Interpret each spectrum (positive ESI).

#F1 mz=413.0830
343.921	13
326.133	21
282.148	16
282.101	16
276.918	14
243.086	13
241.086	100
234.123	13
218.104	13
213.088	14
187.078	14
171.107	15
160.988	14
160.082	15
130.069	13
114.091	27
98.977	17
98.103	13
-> Tentative formulas, best first: C20H18ClN4O2S+ (77% of fragment height). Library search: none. Observed at 250 s.

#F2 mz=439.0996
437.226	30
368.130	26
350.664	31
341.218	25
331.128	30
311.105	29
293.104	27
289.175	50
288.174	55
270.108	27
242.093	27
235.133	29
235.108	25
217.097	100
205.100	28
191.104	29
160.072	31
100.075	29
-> Best ion formula, uncertain: C21H20NaO9+. Observed at 249 s.

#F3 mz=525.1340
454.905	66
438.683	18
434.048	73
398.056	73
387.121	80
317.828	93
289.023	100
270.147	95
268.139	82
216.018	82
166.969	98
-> Tentative formulas, best first: C22H25N2O13+ (77% of fragment height). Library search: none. Observed at 202 s.

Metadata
Instrument: maXis
Method: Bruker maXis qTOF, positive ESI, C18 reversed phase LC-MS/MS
Run type: standard
Material: natural product library compound MLS001158986
Data set: NIH Natural Products Library
Repository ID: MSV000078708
